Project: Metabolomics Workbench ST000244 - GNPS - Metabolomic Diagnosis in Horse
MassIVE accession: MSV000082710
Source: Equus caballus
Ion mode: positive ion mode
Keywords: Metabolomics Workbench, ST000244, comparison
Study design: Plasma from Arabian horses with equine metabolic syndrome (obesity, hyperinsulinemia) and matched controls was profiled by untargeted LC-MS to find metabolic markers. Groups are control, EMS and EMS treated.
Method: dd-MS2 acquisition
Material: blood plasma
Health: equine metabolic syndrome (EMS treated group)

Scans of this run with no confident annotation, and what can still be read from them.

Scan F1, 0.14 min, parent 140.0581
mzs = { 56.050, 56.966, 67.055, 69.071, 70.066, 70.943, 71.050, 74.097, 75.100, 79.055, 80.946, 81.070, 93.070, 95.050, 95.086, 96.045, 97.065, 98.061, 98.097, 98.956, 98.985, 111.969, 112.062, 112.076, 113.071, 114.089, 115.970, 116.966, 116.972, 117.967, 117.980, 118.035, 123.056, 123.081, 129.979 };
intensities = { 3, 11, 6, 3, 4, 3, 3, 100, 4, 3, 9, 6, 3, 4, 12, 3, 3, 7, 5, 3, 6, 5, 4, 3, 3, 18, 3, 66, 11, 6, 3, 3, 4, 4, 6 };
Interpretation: Low-mass fragments fit 67.055 C5H7+. Formula: undetermined. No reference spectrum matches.

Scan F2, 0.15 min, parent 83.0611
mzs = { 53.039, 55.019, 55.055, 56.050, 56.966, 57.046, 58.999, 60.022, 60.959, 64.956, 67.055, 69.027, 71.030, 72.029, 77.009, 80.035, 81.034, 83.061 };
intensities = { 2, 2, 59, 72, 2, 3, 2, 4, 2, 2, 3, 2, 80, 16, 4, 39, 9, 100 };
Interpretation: C4H7N2+; most likely C4H6N2 as [M+H]+. No structure assigned.

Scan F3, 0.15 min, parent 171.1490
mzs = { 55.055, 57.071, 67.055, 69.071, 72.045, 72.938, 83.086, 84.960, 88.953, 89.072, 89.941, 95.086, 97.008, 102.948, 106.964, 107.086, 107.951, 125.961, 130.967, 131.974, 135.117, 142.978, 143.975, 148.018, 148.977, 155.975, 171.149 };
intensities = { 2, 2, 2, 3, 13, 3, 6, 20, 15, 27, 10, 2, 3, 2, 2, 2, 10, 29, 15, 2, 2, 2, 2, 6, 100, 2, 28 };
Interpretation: Best ion formula, uncertain: C9H19N2O+. Some main peaks are unassigned, so the spectrum may be mixed.

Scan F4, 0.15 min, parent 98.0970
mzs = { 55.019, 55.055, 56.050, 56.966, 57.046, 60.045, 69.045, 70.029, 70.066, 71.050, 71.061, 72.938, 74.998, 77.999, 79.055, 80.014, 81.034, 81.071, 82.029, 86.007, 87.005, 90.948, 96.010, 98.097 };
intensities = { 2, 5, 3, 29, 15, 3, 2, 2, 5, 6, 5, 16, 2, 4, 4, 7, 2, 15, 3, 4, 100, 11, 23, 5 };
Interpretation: Best ion formula, uncertain: C6H12N+. The call may need more than this one scan. Some main peaks are unassigned, so the spectrum may be mixed.

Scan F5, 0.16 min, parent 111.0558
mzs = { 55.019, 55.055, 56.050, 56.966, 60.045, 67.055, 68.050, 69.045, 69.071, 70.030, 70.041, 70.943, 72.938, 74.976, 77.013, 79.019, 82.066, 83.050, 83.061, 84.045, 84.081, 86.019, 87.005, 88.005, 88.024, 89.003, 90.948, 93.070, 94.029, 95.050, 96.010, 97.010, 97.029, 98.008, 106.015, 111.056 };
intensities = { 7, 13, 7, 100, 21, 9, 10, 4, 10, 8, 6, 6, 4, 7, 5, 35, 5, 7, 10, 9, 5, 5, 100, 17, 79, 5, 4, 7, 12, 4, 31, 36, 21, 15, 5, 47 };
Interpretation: Best ion formula, uncertain: C5H7N2O+. The call may need more than this one scan. Some main peaks are unassigned, so the spectrum may be mixed.

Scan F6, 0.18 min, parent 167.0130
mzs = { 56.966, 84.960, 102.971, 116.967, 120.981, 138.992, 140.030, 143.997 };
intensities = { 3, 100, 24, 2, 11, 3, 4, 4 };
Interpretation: Reads as inorganic or metal-containing ion. (p = 0.80)

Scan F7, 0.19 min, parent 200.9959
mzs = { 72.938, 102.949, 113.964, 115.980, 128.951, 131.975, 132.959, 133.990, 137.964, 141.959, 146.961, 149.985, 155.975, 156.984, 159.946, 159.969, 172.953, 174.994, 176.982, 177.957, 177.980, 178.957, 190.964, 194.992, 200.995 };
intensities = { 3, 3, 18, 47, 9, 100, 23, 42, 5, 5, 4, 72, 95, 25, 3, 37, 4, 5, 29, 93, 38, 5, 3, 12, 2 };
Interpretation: Reads as inorganic or metal-containing ion. (p = 0.80)

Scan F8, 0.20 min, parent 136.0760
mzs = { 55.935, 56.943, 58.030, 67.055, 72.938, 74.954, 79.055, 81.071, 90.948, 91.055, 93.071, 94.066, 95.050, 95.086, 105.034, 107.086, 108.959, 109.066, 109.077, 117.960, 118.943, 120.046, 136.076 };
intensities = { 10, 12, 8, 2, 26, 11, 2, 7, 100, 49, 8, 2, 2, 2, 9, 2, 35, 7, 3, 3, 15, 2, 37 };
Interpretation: Ion formula C8H10NO+; adduct and structure open. Some main peaks are unassigned, so the spectrum may be mixed.

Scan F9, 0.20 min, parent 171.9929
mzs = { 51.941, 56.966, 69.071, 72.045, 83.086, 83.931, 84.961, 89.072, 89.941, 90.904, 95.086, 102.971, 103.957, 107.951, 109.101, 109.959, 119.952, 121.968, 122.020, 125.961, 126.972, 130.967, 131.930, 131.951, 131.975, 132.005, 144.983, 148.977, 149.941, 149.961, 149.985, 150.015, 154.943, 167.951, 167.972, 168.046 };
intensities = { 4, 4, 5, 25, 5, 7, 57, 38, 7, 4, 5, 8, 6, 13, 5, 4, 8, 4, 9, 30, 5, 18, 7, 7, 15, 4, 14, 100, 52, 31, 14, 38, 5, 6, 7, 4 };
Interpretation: Reads as inorganic or metal-containing ion. (p = 0.80)

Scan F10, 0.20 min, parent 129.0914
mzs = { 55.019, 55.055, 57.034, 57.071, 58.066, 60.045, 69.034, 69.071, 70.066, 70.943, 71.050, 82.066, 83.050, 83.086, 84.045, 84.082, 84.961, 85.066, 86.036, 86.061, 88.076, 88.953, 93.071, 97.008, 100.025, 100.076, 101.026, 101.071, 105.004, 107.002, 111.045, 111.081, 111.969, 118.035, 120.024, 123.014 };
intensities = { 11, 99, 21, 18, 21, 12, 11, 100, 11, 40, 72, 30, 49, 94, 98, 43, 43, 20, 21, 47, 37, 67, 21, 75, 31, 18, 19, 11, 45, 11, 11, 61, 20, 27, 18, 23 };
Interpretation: Mass differences fit H2O to 111.081, CH2O2 to 83.086, C2H6O to 83.050, C2H4O2 to 69.071. Low-mass fragments fit 101.071 C4H9N2O+, 88.076 C4H10NO+, 86.061 C4H8NO+, 84.082 C5H10N+, 84.045 C4H6NO+, 83.086 C6H11+, 82.066 C5H8N+, 71.050 C4H7O+, 70.066 C4H8N+, 69.071 C5H9+, 69.034 C4H5O+, 60.045 C2H6NO+, 58.066 C3H8N+, 57.071 C4H9+, 57.034 C3H5O+, 55.055 C4H7+, 55.019 C3H3O+. Commonly read as 84.082 (lysine or pipecolate immonium), 84.045 (glutamate or glutamine fragment), though other structures fit. Formula: undetermined. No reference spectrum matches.

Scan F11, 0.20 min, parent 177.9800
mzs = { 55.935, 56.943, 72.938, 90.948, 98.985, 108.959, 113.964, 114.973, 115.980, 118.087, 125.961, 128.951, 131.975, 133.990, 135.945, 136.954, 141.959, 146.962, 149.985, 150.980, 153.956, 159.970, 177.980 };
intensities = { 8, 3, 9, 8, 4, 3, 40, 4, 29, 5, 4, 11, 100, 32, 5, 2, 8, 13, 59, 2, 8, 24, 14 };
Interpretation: Reads as inorganic or metal-containing ion. (p = 0.80)

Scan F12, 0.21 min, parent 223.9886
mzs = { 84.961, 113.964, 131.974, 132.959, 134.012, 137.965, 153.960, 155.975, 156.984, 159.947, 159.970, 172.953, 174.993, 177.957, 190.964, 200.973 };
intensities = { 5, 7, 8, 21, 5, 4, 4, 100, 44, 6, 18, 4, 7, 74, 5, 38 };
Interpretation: Reads as inorganic or metal-containing ion. (p = 0.80)

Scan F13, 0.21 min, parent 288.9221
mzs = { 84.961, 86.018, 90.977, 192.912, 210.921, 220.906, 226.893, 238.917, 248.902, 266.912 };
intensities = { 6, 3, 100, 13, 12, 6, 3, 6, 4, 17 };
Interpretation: Reads as inorganic or metal-containing ion. (p = 0.80)

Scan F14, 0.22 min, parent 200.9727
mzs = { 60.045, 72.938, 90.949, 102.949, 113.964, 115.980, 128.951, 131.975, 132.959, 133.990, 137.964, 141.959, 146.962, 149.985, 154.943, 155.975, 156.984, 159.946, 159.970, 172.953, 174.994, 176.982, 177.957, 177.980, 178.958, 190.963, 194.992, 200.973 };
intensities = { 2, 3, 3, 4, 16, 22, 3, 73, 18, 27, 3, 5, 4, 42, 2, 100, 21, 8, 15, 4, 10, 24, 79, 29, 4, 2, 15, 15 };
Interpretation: Reads as inorganic or metal-containing ion. (p = 0.80)

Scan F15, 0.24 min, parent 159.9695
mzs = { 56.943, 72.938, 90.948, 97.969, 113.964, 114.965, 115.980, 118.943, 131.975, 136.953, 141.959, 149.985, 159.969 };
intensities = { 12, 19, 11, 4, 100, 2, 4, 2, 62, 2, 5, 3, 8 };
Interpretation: Reads as inorganic or metal-containing ion. (p = 0.80)
